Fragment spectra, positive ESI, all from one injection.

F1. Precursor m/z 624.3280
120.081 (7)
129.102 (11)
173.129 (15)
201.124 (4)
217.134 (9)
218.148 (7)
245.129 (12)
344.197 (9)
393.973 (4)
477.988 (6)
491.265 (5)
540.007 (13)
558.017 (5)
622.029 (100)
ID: Best ion formula, uncertain: C28H50NO14+. This spectrum alone may not be enough to confirm it. Much of the strong signal is not assigned to this ion. Observed at 352 s.

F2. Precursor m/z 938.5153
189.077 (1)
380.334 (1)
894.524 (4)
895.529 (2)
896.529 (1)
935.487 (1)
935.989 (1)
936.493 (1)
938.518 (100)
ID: Best ion formula, uncertain: C48H76NO17+. Observed at 350 s.

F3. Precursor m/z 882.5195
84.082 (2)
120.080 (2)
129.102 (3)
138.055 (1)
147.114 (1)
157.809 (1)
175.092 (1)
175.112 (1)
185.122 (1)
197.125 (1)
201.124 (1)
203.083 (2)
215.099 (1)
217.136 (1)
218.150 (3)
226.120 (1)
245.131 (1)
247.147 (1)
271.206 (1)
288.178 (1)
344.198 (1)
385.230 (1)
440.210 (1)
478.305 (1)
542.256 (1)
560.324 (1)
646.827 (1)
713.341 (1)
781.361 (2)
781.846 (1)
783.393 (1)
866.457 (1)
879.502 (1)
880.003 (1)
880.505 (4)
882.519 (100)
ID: Small ions: 84.082 C5H10N+. Often a marker: 84.082 (lysine or pipecolate immonium); isomers are possible. Observed at 357 s.

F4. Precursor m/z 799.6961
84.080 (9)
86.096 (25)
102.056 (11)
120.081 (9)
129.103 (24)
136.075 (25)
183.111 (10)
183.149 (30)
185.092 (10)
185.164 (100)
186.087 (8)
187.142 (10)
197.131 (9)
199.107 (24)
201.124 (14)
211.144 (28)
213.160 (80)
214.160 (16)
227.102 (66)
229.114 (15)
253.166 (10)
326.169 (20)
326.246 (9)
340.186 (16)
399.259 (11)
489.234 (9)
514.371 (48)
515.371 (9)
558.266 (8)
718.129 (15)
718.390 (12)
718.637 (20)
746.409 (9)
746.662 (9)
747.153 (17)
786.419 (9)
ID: Small ions: 102.056 C4H8NO2+, 86.096 C5H12N+, 84.080 C5H10N+. Often a marker: 86.096 (leucine or isoleucine immonium); isomers are possible. Observed at 355 s.

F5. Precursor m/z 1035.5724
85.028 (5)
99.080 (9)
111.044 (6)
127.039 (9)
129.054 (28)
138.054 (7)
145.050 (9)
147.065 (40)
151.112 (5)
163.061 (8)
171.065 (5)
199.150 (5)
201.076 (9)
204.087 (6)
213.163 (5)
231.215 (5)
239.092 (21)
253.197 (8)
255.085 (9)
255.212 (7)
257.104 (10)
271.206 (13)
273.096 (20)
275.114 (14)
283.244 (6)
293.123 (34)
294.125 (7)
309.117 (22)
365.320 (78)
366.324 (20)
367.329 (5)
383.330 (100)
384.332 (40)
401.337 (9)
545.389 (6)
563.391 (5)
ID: C51H87O21+; most likely C51H86O21 as [M+H]+. No structure assigned. Likely class: Steroids and steroid derivatives. Estimated probability 0.87. Observed at 354 s.
Ranked candidates for C51H86O21 [M+H]+: 16% Spongiosides a, CC(C)CCC(O)C(C)C1C(OC2OC(CO)C(O)C(O)C2O)CC2C3CC=C4CC(OC5OC(CO)C(OC6OC(C)C(O)C(O)C6O)C(O)C5OC5OC(C)C(O)C(O)C5O)CCC4(C)C3CCC21C | 84% other
Peak assignments: 85.028: C4H5O2+ | 99.080: C6H11O+ | 111.044: C6H7O2+ | 127.039: C6H7O3+ | 129.054: C6H9O3+ | 145.050: C6H9O4+ | 147.065: C6H11O4+ | 151.112: C10H15O+ | 163.061: C6H11O5+ | 171.065: C8H11O4+ | 201.076: C9H13O5+ | 213.163: C16H21+ | 239.092: C12H15O5+ | 253.197: C19H25+ | 255.085: C12H15O6+ | 255.212: C19H27+ | 257.104: C12H17O6+ | 271.206: C19H27O+ | 273.096: C12H17O7+ | 275.114: C12H19O7+ | 283.244: C21H31+ | 293.123: C12H21O8+ | 309.117: C12H21O9+ | 365.320: C27H41+ | 383.330: C27H43O+

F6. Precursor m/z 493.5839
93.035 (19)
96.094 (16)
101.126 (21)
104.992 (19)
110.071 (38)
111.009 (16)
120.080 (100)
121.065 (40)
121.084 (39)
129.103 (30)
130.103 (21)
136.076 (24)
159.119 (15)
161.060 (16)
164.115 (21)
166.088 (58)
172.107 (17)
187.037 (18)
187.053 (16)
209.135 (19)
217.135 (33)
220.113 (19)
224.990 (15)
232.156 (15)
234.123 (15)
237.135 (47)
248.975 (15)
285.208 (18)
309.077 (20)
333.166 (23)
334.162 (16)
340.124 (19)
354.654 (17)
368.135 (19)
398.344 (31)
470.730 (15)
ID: Small ions: 111.009 C5H3O3+. Observed at 351 s.

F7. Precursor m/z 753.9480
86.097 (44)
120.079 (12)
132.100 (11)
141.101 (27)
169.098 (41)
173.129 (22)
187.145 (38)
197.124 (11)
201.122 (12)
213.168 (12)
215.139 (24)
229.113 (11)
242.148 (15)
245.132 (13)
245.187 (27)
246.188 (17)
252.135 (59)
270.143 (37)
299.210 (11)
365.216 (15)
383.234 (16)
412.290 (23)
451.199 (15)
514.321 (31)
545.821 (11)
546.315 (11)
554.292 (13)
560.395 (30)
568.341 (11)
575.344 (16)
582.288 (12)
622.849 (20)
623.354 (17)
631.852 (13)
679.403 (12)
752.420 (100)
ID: Small ions: 86.097 C5H12N+. Often a marker: 86.097 (leucine or isoleucine immonium); isomers are possible. Observed at 347 s.

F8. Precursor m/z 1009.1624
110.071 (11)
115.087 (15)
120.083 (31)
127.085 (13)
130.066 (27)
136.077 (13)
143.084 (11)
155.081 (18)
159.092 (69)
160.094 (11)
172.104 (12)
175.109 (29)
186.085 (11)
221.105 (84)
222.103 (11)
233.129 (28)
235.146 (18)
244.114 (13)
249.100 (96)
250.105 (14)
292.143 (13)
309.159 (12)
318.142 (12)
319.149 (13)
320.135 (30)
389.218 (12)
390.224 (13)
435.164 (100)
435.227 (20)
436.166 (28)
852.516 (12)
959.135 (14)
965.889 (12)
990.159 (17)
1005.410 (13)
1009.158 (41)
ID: Small ions: 130.066 C9H8N+, 115.087 C5H11N2O+. Often a marker: 130.066 (indole methylene); isomers are possible. Observed at 339 s.

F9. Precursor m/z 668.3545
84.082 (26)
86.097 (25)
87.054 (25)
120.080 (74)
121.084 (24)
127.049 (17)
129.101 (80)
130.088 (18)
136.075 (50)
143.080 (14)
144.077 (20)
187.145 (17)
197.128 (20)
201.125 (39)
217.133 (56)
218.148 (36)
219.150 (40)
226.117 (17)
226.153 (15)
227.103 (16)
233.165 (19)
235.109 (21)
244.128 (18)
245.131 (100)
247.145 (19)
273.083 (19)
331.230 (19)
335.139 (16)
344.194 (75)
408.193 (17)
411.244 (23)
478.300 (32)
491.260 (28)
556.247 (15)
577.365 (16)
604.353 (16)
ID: Small ions: 86.097 C5H12N+, 84.082 C5H10N+. Often a marker: 86.097 (leucine or isoleucine immonium), 84.082 (lysine or pipecolate immonium); isomers are possible. Observed at 356 s.

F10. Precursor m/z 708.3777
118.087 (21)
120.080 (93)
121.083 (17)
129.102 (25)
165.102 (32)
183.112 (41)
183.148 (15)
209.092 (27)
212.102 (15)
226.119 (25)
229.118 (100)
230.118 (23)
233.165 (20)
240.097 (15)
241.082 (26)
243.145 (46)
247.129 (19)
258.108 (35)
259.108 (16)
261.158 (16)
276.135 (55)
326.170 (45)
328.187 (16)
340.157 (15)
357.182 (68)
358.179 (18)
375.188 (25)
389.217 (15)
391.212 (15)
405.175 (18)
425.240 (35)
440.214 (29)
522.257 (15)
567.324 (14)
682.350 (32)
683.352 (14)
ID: Small ions: 118.087 C5H12NO2+. Observed at 358 s.

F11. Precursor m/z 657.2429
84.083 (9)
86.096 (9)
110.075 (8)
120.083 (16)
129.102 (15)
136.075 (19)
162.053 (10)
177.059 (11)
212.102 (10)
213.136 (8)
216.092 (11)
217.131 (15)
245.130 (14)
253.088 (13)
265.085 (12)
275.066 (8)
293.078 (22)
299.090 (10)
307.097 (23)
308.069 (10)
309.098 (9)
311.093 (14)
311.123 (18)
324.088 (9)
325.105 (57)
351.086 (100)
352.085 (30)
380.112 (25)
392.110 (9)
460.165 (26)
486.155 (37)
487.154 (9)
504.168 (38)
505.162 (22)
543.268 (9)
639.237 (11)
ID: Best ion formula, uncertain: C36H37N2O10+. Estimated probability 0.53. Observed at 347 s.
Peak assignments: 86.096: C5H12N+ | 136.075: C8H10NO+ | 265.085: C17H13O3+ | 275.066: C13H11N2O5+ | 299.090: C17H15O5+ | 307.097: C19H15O4+ | 309.098: C15H17O7+ | 311.093: C18H15O5+ | 311.123: C14H19N2O6+ | 324.088: C18H14NO5+ | 351.086: C20H15O6+ | 380.112: C21H18NO6+ | 486.155: C28H24NO7+ | 487.154: C27H23N2O7+ | 639.237: C36H35N2O9+ (loss of H2O)

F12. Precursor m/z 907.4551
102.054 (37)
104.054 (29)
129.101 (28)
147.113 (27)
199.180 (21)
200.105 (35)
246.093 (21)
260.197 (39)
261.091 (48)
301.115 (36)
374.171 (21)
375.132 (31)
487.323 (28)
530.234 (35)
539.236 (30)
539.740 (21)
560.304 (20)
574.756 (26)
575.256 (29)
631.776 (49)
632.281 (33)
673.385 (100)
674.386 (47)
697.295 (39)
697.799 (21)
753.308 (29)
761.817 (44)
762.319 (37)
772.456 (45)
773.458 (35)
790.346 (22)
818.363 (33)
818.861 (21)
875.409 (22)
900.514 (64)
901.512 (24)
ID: Small ions: 102.054 C4H8NO2+. Observed at 357 s.

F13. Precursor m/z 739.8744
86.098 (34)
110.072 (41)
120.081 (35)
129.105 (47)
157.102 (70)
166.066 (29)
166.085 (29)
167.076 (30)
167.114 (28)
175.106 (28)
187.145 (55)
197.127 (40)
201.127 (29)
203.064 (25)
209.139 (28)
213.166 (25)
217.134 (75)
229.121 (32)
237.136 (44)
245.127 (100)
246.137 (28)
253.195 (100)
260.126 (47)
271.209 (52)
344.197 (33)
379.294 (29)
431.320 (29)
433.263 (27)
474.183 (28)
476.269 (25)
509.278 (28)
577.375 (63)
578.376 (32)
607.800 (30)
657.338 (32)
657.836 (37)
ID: Small ions: 157.102 C12H13+. Observed at 350 s.

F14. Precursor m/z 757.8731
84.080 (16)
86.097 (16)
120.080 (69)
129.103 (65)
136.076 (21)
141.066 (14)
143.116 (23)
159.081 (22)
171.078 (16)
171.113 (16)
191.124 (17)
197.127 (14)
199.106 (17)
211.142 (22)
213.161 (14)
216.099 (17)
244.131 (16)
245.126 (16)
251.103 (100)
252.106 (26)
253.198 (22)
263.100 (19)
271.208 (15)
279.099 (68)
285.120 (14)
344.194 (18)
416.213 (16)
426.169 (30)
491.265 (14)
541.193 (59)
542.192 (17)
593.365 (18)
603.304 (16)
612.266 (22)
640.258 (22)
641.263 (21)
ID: Small ions: 86.097 C5H12N+, 84.080 C5H10N+. Often a marker: 86.097 (leucine or isoleucine immonium), 84.080 (lysine or pipecolate immonium); isomers are possible. Observed at 357 s.

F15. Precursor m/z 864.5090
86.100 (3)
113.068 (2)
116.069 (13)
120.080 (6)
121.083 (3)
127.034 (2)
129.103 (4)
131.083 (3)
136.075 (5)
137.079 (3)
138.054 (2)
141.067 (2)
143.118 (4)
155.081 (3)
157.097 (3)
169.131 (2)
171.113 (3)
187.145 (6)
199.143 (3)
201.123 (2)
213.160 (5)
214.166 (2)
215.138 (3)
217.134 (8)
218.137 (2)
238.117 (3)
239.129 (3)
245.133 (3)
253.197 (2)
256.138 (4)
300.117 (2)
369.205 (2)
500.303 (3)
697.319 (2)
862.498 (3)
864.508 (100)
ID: Small ions: 116.069 C5H10NO2+. Observed at 354 s.

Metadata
Organism or sample type: Solanum tuberosum
Mass spectrometer: maXis Impact
Study design: Metabolites of potato tubers were profiled by C18 LC-MS/MS in positive mode. Six potato types with white, red or purple flesh were compared after six processing methods (raw, baked, fried, chipped, microwaved, steamed), with three replicates each.
Flesh color: White
Strain: Atlantic
Material: potato tuber
Method: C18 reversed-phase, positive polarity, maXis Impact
Treatment: Baked
Data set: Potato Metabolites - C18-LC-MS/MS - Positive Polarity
